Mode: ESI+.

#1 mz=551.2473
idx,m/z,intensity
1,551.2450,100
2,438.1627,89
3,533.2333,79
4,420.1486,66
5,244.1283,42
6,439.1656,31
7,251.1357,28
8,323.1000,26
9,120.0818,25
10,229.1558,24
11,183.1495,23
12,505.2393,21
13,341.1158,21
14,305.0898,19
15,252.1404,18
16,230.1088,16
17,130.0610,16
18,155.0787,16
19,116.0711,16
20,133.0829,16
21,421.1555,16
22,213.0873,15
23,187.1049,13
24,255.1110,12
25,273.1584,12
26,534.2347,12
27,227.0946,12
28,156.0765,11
Ion C27H36N4NaO7+, likely [M+Na]+ of C27H36N4O7; structure open. This scan alone may not settle the call. (p = 0.77). tR 6.5 min.

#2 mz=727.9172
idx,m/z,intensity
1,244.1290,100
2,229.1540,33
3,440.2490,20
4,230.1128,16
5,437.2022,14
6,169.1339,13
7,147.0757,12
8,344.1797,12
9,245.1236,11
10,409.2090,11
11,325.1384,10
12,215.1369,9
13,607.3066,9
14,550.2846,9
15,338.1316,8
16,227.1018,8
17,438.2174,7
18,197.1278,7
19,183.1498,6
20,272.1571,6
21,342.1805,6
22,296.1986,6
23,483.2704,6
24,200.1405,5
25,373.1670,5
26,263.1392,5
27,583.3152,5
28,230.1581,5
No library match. No confident formula. Low-mass fragments fit 169.1339 C9H17N2O+, 147.0757 C5H11N2O3+. tR 6.0 min.

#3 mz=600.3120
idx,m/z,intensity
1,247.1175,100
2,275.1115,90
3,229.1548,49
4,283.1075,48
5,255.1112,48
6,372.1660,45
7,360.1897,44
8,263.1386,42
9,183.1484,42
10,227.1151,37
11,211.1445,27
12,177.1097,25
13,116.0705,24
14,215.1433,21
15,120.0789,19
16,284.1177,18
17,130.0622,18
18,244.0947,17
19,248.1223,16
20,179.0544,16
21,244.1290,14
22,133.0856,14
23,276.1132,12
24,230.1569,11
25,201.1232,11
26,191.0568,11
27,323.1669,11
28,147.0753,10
Fragment formulas: 372.1660 C18H22N5O4+, 283.1075 C16H15N2O3+, 255.1112 C15H15N2O2+, 229.1548 C11H21N2O3+. Ion formula probably C29H42N7O7+. (p = 0.51). tR 6.3 min.

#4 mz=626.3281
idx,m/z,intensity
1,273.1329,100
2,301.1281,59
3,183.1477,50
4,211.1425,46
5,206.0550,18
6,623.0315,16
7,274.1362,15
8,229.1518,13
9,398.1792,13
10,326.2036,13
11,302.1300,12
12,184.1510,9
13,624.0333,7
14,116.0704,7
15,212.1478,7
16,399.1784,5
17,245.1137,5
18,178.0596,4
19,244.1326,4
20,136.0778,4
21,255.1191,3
Ion C31H44N7O7+, likely [M+H]+ of C31H43N7O7; structure open. (p = 0.85). tR 6.5 min.

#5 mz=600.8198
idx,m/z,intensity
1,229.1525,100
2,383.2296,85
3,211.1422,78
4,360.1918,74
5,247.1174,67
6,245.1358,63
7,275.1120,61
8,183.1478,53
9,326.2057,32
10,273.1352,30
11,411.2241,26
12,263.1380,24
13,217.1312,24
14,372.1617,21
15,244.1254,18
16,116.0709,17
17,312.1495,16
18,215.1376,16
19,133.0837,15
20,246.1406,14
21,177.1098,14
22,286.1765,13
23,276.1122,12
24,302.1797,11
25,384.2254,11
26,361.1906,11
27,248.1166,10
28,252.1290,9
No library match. No confident formula. Low-mass fragments fit 116.0709 C5H10NO2+. tR 6.1 min.

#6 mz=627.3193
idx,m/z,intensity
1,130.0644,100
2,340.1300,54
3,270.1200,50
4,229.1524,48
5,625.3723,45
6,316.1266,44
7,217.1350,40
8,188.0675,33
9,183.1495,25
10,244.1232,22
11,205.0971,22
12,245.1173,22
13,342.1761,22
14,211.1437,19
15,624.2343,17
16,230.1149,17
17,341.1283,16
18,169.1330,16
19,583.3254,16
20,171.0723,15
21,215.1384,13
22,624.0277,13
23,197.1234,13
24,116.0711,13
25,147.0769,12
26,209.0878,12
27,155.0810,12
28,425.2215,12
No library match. No confident formula. Low-mass fragments fit 130.0644 C9H8N+, 116.0711 C5H10NO2+. tR 5.6 min.

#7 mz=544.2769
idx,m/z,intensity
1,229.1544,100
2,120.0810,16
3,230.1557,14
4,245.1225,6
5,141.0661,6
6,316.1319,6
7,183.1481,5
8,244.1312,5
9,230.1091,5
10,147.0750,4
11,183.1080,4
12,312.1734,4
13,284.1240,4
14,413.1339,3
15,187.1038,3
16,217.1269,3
Ion C27H38N5O7+, likely [M+H]+ of C27H37N5O7; structure open. (p = 0.77). tR 6.0 min.

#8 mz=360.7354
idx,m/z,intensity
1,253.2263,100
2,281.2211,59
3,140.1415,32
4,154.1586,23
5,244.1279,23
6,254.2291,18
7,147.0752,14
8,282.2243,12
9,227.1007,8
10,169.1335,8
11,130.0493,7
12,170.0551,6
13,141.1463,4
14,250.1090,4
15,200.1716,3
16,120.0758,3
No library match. No confident formula. Low-mass fragments fit 154.1586 C10H20N+, 147.0752 C5H11N2O3+, 130.0493 C5H8NO3+. tR 6.3 min.

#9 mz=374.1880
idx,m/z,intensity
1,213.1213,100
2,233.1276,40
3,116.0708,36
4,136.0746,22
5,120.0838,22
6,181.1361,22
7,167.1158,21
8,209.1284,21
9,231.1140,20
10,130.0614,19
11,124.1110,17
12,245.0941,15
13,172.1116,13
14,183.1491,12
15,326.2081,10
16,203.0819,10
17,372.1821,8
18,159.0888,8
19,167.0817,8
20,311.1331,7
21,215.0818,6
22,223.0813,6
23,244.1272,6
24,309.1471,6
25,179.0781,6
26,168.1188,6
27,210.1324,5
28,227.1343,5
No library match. No confident formula. Low-mass fragments fit 172.1116 C12H14N+, 124.1110 C8H14N+, 116.0708 C5H10NO2+. tR 6.0 min.

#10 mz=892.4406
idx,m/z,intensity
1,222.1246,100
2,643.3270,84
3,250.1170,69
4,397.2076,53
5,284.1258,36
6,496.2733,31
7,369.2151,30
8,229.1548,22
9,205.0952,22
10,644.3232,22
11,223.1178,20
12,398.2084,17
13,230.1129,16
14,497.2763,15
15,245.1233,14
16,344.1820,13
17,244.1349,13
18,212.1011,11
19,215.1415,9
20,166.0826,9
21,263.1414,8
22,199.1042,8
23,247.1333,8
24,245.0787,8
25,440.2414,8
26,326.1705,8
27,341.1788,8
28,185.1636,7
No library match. No confident formula. tR 6.3 min.

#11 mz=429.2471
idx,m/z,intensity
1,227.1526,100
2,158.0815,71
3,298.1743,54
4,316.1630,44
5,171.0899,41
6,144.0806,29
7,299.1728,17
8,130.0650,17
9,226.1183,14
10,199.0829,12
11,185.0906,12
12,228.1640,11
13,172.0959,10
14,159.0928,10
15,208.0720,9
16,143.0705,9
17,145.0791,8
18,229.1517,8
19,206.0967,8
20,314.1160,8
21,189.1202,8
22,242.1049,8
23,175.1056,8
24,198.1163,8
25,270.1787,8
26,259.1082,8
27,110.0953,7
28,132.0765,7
Ion C23H33N4O4+, likely [M+H]+ of C23H32N4O4; structure open. (p = 0.79). tR 6.5 min.

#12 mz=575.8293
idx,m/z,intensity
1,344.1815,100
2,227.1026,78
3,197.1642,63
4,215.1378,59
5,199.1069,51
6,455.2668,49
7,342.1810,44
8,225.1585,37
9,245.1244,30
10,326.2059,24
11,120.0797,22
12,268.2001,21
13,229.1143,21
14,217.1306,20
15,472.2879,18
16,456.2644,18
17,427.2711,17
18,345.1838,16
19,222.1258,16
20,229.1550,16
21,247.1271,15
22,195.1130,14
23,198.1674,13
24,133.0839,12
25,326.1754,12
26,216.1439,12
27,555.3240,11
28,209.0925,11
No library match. No confident formula. tR 6.1 min.

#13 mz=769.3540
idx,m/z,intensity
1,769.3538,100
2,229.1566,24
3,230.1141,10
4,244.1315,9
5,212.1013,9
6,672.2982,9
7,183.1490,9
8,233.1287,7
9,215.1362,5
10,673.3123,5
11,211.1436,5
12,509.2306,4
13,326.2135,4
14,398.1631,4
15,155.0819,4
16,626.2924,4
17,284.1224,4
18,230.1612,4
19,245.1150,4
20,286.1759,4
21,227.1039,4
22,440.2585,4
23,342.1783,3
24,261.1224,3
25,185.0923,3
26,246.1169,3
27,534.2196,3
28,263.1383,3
Ion C39H50N6NaO9+, likely [M+Na]+ of C39H50N6O9; structure open. This ion alone may not settle the call. (p = 0.73). tR 6.0 min.

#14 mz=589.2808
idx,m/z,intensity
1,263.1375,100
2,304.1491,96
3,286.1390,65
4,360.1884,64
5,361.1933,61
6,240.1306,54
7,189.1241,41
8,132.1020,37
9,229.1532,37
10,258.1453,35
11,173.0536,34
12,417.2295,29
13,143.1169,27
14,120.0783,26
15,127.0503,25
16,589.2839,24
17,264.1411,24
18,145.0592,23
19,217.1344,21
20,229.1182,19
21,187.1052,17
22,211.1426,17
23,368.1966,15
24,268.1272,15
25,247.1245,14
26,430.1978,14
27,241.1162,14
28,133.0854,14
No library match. No confident formula. Low-mass fragments fit 145.0592 C5H9N2O3+, 132.1020 C6H14NO2+. tR 6.3 min.

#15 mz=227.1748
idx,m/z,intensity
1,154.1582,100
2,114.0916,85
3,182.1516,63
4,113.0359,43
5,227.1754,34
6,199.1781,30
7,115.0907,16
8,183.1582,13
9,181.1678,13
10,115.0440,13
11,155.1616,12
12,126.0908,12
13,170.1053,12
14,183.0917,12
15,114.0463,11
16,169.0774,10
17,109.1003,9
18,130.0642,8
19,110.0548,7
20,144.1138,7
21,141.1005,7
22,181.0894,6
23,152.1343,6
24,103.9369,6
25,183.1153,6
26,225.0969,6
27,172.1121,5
Ion formula probably C12H23N2O2+. This spectrum alone may not be enough to confirm it. (p = 0.81). tR 5.7 min.

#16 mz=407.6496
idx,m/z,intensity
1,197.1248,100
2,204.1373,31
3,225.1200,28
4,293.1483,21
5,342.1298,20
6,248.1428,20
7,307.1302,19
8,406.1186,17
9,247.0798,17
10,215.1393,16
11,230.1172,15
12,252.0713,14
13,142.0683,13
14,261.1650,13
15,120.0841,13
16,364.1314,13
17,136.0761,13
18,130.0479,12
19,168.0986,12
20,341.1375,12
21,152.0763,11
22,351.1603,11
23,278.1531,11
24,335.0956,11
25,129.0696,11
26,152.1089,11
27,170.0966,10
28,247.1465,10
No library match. No confident formula. Low-mass fragments fit 170.0966 C12H12N+, 136.0761 C8H10NO+, 129.0696 C10H9+. tR 5.8 min.

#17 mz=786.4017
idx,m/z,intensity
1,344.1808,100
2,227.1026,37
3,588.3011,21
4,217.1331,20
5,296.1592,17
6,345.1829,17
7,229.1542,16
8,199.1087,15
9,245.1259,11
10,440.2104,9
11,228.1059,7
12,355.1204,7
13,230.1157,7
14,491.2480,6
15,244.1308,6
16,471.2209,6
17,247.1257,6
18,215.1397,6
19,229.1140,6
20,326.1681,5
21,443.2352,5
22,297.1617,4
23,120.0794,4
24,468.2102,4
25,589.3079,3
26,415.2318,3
Ion C38H56N7O11+, likely [M+H]+ of C38H55N7O11; structure open. (p = 0.80). tR 6.0 min.

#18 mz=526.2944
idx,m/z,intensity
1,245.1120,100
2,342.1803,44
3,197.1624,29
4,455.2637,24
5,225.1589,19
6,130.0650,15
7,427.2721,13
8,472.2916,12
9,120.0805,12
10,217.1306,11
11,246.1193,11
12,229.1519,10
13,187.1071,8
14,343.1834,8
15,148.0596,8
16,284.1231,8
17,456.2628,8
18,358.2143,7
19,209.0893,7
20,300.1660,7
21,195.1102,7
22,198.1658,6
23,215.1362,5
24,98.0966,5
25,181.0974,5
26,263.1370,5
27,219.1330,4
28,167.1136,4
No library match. No confident formula. Low-mass fragments fit 130.0650 C9H8N+, 120.0805 C8H10N+. tR 5.7 min.

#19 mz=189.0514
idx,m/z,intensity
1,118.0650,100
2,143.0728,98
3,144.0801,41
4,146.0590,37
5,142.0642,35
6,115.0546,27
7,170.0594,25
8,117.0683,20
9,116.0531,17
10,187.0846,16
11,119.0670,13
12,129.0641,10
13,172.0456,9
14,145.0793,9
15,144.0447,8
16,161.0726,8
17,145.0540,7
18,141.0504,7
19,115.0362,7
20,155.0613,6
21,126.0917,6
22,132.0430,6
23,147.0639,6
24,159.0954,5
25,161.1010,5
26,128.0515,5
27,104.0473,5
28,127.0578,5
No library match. No confident formula. tR 5.9 min.

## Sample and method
Organism: Cutibacterium acnes
Mass spectrometer: maXis
Preparation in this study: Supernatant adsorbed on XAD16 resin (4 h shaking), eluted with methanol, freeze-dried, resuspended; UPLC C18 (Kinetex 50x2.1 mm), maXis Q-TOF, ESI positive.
Run details: method: C18 reversed phase, ESI positive, maXis Q-TOF; material: culture supernatant XAD16 extract; setting: anaerobic culture; medium: BHI liquid medium; strain: KPA171202; treatment: monoculture
Dataset: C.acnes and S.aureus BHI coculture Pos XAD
